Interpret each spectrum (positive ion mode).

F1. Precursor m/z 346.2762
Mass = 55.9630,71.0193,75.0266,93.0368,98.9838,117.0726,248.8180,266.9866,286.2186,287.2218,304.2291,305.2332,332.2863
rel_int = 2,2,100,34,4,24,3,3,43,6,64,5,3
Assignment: Mass differences fit C3H6 to 304.2291. Candidate ion formulas, none certain: C19H40NO2S+ (70% of fragment height). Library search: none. Retention time: 178 s.

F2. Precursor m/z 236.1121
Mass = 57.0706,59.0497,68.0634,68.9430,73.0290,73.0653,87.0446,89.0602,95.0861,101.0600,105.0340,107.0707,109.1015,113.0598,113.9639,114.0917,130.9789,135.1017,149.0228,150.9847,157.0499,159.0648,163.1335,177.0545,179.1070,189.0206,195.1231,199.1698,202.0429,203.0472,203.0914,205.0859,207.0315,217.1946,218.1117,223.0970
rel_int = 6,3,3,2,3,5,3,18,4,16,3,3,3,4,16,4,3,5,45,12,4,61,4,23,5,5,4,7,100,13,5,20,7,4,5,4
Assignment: Ion C9H18NO6+, likely [M+NH4]+ of C9H14O6; structure open. Some main peaks are unassigned, so the spectrum may be mixed. Retention time: 176 s.

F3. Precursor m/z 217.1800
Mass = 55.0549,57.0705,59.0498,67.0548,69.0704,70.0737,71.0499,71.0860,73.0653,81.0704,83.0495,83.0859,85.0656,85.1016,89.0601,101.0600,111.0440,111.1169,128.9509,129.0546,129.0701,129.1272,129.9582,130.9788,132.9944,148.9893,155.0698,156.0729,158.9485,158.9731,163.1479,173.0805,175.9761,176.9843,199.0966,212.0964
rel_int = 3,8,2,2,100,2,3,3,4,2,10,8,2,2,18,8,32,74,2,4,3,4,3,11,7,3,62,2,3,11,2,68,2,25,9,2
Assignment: Ion C12H25O3+, likely [M+H]+ of C12H24O3; structure open. Retention time: 182 s.

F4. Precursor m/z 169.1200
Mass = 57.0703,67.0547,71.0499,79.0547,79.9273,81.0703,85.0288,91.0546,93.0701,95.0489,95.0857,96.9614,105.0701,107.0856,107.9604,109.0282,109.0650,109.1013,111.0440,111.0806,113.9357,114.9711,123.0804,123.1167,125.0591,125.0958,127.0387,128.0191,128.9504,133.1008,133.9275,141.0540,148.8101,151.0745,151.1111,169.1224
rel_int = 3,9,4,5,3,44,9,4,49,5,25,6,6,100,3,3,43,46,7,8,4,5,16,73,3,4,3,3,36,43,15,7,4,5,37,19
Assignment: Ion C10H17O2+, likely [M+H]+ of C10H16O2; structure open. Estimated probability 0.85. Retention time: 172 s.
Annotated peaks: 169.1224: C10H17O2+ precursor; 151.1111: C10H15O+ (H2O lost); 133.1008: C10H13+ (2 H2O lost); 123.1167: C9H15+ (CH2O2 lost); 123.0804: C8H11O+ (C2H6O lost); 111.0806: C7H11O+ (C3H6O lost); 111.0440: C6H7O2+ (C4H10 lost); 109.1013: C8H13+ (C2H4O2 lost); 109.0650: C7H9O+ (C3H8O lost); 107.0856: C8H11+ (C2H6O2 lost); 105.0701: C8H9+ (C2H8O2 lost); 95.0857: C7H11+ (C3H6O2 lost); 95.0489: C6H7O+ (C4H10O lost); 93.0701: C7H9+ (C3H8O2 lost); 91.0546: C7H7+ (C3H10O2 lost); 85.0288: C4H5O2+ (C6H12 lost); 81.0703: C6H9+ (C4H8O2 lost); 79.0547: C6H7+ (C4H10O2 lost); 71.0499: C4H7O+ (C6H10O lost); 67.0547: C5H7+

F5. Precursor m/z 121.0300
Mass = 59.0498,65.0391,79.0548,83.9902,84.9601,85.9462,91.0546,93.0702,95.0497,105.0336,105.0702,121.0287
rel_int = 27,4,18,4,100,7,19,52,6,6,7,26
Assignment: Best ion formula, uncertain: C7H5O2+. Some main peaks are unassigned, so the spectrum may be mixed. Retention time: 175 s.

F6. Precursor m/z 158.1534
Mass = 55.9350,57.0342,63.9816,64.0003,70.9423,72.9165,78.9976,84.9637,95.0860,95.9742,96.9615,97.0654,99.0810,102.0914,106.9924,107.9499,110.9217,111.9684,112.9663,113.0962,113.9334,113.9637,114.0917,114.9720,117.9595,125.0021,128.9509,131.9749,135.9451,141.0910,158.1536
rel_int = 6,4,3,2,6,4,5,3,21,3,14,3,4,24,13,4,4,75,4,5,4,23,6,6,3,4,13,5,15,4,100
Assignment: Best ion formula, uncertain: C9H20NO+. Retention time: 177 s.

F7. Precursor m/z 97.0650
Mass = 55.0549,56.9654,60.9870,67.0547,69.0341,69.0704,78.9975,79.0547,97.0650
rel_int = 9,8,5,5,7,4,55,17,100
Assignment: Best ion formula, uncertain: C6H9O+. A better scan would help confirm this. Retention time: 181 s.

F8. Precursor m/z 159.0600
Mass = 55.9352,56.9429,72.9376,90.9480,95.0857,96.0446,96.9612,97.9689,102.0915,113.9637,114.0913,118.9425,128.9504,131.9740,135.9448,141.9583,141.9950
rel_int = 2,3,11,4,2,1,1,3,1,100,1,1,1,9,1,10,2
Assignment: Reads as inorganic or metal-containing ion. Estimated probability 0.80. Retention time: 176 s.

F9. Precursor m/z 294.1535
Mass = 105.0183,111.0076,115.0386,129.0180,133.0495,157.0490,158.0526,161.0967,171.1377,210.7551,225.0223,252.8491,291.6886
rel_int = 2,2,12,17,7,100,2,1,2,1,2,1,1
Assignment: Likely Triethyl citrate, CCOC(=O)CC(O)(CC(=O)OCC)C(=O)OCC (C12H20O7, [M+NH4]+). Estimated probability 0.88. Retention time: 175 s.
Candidates for C12H20O7 [M+NH4]+, with the chance of each: Triethyl citrate, CCOC(=O)CC(O)(CC(=O)OCC)C(=O)OCC: 0.88; something else: 0.12
Annotated peaks: 157.0490: C7H9O4+; 133.0495: C5H9O4+; 129.0180: C5H5O4+; 115.0386: C5H7O3+

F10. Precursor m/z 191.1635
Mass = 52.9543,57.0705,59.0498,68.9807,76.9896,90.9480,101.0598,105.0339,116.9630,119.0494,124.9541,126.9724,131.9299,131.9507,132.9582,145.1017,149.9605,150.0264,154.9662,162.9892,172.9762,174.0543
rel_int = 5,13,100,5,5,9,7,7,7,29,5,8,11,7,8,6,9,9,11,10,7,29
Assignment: Ion C10H23O3+, likely [M+H]+ of C10H22O3; structure open. Estimated probability 0.84. Retention time: 182 s.
Candidates for C10H22O3 [M+H]+, with the chance of each: 1-(1-butoxypropan-2-yloxy)propan-2-ol, CCCCOCC(C)OCC(C)O: 0.20; 2-(2-butoxypropoxy)propan-1-ol, CCCCOC(C)COC(C)CO: 0.03; something else: 0.77
Annotated peaks: 101.0598: C5H9O2+ (C5H14O lost); 59.0498: C3H7O+; 57.0705: C4H9+

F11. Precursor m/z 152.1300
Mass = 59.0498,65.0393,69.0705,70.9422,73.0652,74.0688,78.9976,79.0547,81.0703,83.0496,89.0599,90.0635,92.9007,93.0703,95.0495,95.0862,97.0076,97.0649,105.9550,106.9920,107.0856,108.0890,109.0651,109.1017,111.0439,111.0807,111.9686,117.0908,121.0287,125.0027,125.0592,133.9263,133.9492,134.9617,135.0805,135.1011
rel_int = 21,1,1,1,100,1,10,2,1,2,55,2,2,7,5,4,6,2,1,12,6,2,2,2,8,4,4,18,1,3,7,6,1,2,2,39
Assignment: Small ions: 107.0856 C8H11+, 93.0703 C7H9+. Formula: undetermined. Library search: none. Retention time: 173 s.

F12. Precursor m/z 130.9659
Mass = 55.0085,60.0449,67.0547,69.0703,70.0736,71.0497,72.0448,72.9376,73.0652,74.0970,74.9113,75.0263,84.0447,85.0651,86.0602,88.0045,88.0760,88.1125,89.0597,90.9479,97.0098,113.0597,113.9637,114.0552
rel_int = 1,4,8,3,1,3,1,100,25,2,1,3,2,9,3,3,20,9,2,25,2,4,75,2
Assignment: Likely iron adduct ion: FeC2H5NO2+. Estimated probability 0.97. Retention time: 179 s.

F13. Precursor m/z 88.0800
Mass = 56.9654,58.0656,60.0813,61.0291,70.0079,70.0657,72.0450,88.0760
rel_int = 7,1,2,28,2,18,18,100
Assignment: Formula: undetermined. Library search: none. Retention time: 183 s.

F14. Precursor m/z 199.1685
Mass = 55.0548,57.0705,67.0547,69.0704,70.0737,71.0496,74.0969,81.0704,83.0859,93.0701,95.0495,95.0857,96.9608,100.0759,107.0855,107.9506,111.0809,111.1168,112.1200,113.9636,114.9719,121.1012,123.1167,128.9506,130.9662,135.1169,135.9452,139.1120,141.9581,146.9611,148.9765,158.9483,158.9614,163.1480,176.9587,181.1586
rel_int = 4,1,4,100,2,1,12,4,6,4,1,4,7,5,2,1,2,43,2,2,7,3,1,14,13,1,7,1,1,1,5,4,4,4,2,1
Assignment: Ion C12H23O2+, likely [M+H]+ of C12H22O2; structure open. Estimated probability 0.89. Retention time: 184 s.
Annotated peaks: 163.1480: C12H19+ (2 H2O lost); 111.1168: C8H15+ (C4H8O2 lost); 83.0859: C6H11+; 69.0704: C5H9+

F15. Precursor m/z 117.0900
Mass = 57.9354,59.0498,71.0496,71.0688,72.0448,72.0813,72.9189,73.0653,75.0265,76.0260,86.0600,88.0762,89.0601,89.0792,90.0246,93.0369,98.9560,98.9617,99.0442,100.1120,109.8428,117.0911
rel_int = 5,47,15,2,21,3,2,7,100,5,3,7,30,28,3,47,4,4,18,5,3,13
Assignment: Ion C6H13O2+, likely [M+H]+ of C6H12O2; structure open. Some main peaks are unassigned, so the spectrum may be mixed. Retention time: 182 s.

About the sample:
Organisms in the study include: Bacteria, Fungi
Acquired on: Q Exactive Plus
Sample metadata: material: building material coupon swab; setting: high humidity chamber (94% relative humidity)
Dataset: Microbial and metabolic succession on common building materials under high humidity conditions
